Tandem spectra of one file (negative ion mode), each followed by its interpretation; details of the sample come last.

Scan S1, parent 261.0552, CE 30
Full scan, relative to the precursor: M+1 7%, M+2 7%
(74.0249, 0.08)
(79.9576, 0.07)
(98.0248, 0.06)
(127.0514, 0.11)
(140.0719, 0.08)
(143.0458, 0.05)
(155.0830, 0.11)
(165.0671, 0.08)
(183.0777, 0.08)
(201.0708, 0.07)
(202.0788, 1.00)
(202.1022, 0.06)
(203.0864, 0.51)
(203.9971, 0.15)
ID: Low-mass fragments fit 155.0830 C7H11N2O2-, 140.0719 C7H10NO2-, 127.0514 C5H7N2O2-, 98.0248 C4H4NO2-, 74.0249 C2H4NO2-. It comes off at 232 s.

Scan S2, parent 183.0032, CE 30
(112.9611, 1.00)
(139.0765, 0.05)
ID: Composition C9H6ClO2-; not identified further. What was isolated is the M+2 isotope of that ion. The spectrum may be mixed. It comes off at 232 s.

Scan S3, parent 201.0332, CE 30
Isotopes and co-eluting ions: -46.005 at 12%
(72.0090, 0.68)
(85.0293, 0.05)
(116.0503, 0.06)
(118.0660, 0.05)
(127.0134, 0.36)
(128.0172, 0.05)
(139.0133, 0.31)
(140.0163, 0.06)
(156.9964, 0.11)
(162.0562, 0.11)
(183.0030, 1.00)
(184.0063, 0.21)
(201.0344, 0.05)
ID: Low-mass fragments fit 72.0090 C2H2NO2-. It comes off at 232 s.

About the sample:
Instrument: Thermo Orbitrap Exploris 120
Run type: pooled QC
Run details: material: Tumor cells; chromatography: HILIC; ACQUITY UPLC BEH Amide (150 x 2.1 mm, 1.7 μm)
Study: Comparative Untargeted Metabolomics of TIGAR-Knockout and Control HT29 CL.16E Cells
